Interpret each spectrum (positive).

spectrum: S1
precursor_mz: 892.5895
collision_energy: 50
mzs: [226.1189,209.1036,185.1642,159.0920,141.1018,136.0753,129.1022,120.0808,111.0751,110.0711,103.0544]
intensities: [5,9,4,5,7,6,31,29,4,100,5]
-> Fragments with one fitting formula: 141.1018 C7H13N2O+, 136.0753 C8H10NO+, 129.1022 C6H13N2O+, 120.0808 C8H10N+, 110.0711 C5H8N3+. Possible markers: 120.0808 (phenylalanine immonium), 110.0711 (histidine immonium). The spectrum may be mixed. Retention time: 1045 s.

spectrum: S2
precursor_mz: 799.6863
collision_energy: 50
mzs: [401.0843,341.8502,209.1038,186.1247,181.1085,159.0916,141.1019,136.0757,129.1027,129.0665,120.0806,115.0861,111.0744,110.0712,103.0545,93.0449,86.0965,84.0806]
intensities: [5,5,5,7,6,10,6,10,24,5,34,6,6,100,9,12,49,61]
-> Fragments with one fitting formula: 159.0916 C10H11N2+, 141.1019 C7H13N2O+, 136.0757 C8H10NO+, 120.0806 C8H10N+, 115.0861 C5H11N2O+, 110.0712 C5H8N3+, 103.0545 C8H7+, 93.0449 C5H5N2+, 86.0965 C5H12N+, 84.0806 C5H10N+. Possible markers: 120.0806 (phenylalanine immonium), 110.0712 (histidine immonium), 86.0965 (leucine or isoleucine immonium). The spectrum may be mixed. Retention time: 1046 s.

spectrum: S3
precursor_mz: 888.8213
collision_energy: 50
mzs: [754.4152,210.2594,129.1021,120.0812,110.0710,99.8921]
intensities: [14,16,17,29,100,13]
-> Fragments with one fitting formula: 129.1021 C6H13N2O+, 110.0710 C5H8N3+. Possible markers: 110.0710 (histidine immonium). The spectrum may be mixed. Retention time: 1037 s.

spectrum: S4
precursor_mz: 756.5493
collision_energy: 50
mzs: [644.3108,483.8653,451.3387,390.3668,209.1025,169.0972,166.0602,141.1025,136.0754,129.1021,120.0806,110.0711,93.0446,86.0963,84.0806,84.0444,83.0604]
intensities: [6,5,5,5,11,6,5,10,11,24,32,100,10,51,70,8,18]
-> Fragments with one fitting formula: 169.0972 C8H13N2O2+, 141.1025 C7H13N2O+, 136.0754 C8H10NO+, 129.1021 C6H13N2O+, 120.0806 C8H10N+, 110.0711 C5H8N3+, 93.0446 C5H5N2+, 86.0963 C5H12N+, 84.0806 C5H10N+, 84.0444 C4H6NO+, 83.0604 C4H7N2+. Possible markers: 120.0806 (phenylalanine immonium), 110.0711 (histidine immonium), 86.0963 (leucine or isoleucine immonium). Retention time: 1036 s.

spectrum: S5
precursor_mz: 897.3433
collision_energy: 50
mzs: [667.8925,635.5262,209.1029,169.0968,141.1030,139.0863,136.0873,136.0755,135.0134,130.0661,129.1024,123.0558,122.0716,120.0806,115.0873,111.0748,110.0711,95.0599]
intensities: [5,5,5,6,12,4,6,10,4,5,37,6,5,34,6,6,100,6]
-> Fragments with one fitting formula: 169.0968 C8H13N2O2+, 136.0755 C8H10NO+, 129.1024 C6H13N2O+, 122.0716 C6H8N3+, 120.0806 C8H10N+, 110.0711 C5H8N3+, 95.0599 C5H7N2+. Possible markers: 120.0806 (phenylalanine immonium), 110.0711 (histidine immonium). Retention time: 1040 s.

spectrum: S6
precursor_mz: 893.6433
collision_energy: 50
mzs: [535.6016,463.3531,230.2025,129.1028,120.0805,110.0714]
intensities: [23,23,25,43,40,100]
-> Fragments with one fitting formula: 120.0805 C8H10N+, 110.0714 C5H8N3+. Possible markers: 120.0805 (phenylalanine immonium), 110.0714 (histidine immonium). Retention time: 1054 s.

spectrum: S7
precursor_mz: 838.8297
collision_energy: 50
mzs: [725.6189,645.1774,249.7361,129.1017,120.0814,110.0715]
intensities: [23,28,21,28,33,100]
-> Fragments with one fitting formula: 129.1017 C6H13N2O+, 110.0715 C5H8N3+. Possible markers: 110.0715 (histidine immonium). The spectrum may be mixed. Retention time: 1039 s.

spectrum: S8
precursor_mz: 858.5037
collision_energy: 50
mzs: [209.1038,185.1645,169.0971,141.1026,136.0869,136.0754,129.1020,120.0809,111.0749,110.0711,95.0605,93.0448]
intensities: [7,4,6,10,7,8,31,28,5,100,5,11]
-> Fragments with one fitting formula: 169.0971 C8H13N2O2+, 136.0869 C7H10N3+, 136.0754 C8H10NO+, 129.1020 C6H13N2O+, 120.0809 C8H10N+, 110.0711 C5H8N3+, 95.0605 C5H7N2+, 93.0448 C5H5N2+. Possible markers: 120.0809 (phenylalanine immonium), 110.0711 (histidine immonium). The spectrum may be mixed. Retention time: 1036 s.

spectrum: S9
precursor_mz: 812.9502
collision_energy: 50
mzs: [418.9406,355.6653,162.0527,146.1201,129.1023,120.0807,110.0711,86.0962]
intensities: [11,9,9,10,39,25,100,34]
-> Fragments with one fitting formula: 129.1023 C6H13N2O+, 120.0807 C8H10N+, 110.0711 C5H8N3+, 86.0962 C5H12N+. Possible markers: 120.0807 (phenylalanine immonium), 110.0711 (histidine immonium), 86.0962 (leucine or isoleucine immonium). The spectrum may be mixed. Retention time: 1041 s.

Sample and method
Mass spectrometer: Thermo Orbitrap Exploris 240
Run type: pooled QC
This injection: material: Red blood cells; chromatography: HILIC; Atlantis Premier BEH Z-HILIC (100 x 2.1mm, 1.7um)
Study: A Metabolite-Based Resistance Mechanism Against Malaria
